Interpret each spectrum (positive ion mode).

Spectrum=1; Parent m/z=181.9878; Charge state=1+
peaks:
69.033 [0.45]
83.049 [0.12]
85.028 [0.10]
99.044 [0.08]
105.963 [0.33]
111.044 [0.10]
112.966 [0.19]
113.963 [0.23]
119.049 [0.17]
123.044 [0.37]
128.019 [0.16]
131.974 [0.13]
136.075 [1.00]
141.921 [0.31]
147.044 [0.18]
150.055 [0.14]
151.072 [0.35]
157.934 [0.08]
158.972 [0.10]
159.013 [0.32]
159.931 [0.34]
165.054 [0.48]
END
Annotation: Reads as inorganic or metal-containing ion. A better scan would help confirm this. tR 18 s.

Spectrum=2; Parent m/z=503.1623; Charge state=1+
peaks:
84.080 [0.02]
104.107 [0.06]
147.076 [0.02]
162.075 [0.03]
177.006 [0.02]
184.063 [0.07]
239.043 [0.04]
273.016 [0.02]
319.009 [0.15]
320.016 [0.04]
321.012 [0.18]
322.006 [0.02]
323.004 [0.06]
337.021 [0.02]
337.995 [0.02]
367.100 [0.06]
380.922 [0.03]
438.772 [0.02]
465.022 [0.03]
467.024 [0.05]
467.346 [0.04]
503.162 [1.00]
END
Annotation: Composition C19H32KN2O11+; not identified further. This ion alone may not settle the call. tR 18 s.

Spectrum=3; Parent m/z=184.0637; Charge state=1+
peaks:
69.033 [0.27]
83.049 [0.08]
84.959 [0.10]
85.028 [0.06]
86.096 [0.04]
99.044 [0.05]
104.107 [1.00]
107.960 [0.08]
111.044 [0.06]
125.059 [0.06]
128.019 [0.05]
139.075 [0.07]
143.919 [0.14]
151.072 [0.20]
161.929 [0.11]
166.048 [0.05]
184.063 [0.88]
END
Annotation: Tentatively choline sulfate, C[N+](C)(C)CCOS(=O)(=O)[O-] (C5H13NO4S, [M+H]+). Likely class: Organic sulfuric acids and derivatives. A better scan would help confirm this. tR 18 s.
Structure candidates for C5H13NO4S [M+H]+, most likely first: 0.66 choline sulfate, C[N+](C)(C)CCOS(=O)(=O)[O-]; 0.34 other
Assigned peaks: 184.063: C5H14NO4S+ (precursor); 104.107: C5H14NO+ (SO3 lost); 99.044: C5H7O2+ (H7NO2S lost); 86.096: C5H12N+ (H2O4S lost); 85.028: C4H5O2+ (CH9NO2S lost); 83.049: C5H7O+ (H7NO3S lost); 69.033: C4H5O+ (CH9NO3S lost)

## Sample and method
Sample origin: Alternaria
Acquired on: Q Exactive
Time: 3 weeks
Material: fungal culture extract
Method: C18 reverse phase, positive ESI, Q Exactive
Extract: ethyl acetate
Title: Chemical and Genetic Fungal Diversity
